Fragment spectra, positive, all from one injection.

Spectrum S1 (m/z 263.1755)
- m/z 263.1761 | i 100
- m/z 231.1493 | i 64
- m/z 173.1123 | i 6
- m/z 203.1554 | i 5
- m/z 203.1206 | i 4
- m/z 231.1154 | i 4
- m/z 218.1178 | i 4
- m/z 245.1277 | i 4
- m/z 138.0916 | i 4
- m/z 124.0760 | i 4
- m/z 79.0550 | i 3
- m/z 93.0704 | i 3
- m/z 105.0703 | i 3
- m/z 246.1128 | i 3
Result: Ion C15H23N2O2+, likely [M+H]+ of C15H22N2O2; structure open. Confidence 0.81. Retention 4.8 min.
Annotated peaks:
263.1761 C15H23N2O2+ precursor
231.1493 C14H19N2O+ (loss of CH4O)
218.1178 C13H16NO2+ (loss of C2H7N)
203.1554 C13H19N2+ (loss of C2H4O2)
138.0916 C8H12NO+ (loss of C7H11NO)
124.0760 C7H10NO+ (loss of C8H13NO)
105.0703 C8H9+ (loss of C7H14N2O2)
93.0704 C7H9+ (loss of C8H14N2O2)
79.0550 C6H7+ (loss of C9H16N2O2)

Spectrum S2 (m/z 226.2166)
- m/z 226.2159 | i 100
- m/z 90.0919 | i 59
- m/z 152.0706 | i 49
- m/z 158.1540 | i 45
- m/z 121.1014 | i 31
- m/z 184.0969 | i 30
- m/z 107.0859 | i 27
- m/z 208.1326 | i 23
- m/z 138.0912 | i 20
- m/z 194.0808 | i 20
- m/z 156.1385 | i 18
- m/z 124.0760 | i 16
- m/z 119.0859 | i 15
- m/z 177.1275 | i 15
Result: Precursor loses C5H8 to 158.1540. Fragments with one fitting formula: 156.1385 C9H18NO+, 90.0919 C4H12NO+. No formula scored well. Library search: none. Retention 4.8 min.

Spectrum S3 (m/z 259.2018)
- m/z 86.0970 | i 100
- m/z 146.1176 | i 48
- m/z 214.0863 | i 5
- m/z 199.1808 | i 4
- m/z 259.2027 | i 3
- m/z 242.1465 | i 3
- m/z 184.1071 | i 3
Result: Tentatively Leu-leu-ome, COC(=O)C(CC(C)C)NC(=O)C(N)CC(C)C or a related isomer (C13H26N2O3, [M+H]+). Likely class: Carboxylic acids and derivatives. Confidence 0.52. Retention 4.9 min.
Annotated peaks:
259.2027 C13H27N2O3+ precursor
199.1808 C11H23N2O+ (loss of C2H4O2)
146.1176 C7H16NO2+ (loss of C6H11NO)
86.0970 C5H12N+ (loss of C8H15NO3)
Possible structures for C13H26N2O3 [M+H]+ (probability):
Leu-leu-ome, COC(=O)C(CC(C)C)NC(=O)C(N)CC(C)C, p=52%
other, p=48%

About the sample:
Source given for the study: environmental samples
Acquired on: Q Exactive
Extract: solid-phase extraction, PPL cartridge
Material: seawater dissolved organic matter
Setting: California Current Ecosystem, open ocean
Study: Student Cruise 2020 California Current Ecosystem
